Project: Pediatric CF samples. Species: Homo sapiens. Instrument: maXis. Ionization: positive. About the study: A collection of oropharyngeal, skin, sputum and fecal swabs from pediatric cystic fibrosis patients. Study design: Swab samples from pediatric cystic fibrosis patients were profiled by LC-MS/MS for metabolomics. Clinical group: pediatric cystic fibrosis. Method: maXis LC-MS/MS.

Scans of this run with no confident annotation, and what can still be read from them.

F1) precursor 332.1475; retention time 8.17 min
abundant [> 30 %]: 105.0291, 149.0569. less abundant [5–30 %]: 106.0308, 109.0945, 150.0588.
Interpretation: Ion formula probably C18H22NO5+. Another ion of the same compound would help confirm this. Much of the strong signal is not assigned to this ion.

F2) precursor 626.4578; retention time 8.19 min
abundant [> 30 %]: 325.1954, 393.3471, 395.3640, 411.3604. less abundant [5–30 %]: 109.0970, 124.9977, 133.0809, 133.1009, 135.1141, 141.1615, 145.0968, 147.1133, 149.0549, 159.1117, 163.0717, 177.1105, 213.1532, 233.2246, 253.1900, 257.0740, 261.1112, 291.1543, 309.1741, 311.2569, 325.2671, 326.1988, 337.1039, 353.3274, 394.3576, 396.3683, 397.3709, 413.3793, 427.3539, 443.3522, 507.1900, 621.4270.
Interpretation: Ion formula probably C35H64NO8+. This scan alone may not settle the call.

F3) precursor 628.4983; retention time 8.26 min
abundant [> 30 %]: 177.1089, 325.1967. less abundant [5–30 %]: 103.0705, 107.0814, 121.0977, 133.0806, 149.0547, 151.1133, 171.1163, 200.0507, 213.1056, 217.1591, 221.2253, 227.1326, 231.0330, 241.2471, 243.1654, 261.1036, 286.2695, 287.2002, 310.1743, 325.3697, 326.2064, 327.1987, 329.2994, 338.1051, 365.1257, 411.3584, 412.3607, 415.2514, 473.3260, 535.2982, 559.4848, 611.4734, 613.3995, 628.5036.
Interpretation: Ion formula probably C32H70NO10+. This scan alone may not settle the call.

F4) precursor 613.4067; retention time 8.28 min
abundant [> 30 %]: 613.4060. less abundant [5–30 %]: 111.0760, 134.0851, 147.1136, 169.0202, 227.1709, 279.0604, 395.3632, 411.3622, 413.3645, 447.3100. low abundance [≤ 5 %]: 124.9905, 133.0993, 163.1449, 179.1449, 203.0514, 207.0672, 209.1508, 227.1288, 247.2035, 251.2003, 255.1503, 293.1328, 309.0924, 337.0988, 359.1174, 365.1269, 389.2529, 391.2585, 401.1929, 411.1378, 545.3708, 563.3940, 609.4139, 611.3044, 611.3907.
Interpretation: Ion formula probably C35H58NaO7+. This scan alone may not settle the call.

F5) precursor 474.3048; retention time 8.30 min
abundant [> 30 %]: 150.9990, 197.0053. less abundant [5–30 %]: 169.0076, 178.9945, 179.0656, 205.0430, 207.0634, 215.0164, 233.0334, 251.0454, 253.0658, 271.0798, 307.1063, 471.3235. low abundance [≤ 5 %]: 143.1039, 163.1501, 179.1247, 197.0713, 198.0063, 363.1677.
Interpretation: Ion formula probably C24H44NO8+. This scan alone may not settle the call. Much of the strong signal is not assigned to this ion.

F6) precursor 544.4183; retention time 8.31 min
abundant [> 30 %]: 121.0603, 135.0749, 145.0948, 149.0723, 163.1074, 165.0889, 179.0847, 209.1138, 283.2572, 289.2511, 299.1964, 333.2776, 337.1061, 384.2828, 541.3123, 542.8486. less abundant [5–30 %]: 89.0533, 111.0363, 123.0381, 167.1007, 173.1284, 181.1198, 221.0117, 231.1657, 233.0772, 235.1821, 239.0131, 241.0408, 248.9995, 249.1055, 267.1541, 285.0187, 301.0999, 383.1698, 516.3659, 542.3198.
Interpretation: Ion formula probably C30H58NO7+. This scan alone may not settle the call. Much of the strong signal is not assigned to this ion.

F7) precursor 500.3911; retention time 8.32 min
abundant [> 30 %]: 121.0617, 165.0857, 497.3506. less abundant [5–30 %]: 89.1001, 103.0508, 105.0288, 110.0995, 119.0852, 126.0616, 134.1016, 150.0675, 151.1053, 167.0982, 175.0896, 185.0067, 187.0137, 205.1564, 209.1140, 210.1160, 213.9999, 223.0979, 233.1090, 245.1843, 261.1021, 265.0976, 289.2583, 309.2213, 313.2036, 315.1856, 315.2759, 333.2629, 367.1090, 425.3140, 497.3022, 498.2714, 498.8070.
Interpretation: Ion formula probably C28H54NO6+. This scan alone may not settle the call.

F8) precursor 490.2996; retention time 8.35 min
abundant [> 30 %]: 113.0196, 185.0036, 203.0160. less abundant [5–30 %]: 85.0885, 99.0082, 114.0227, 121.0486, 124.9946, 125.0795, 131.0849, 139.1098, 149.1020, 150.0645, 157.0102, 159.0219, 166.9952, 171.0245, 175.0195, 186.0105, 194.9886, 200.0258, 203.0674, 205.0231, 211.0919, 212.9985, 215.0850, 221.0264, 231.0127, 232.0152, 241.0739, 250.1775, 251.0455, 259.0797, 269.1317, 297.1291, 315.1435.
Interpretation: Ion formula probably C24H44NO9+. This scan alone may not settle the call. Much of the strong signal is not assigned to this ion.
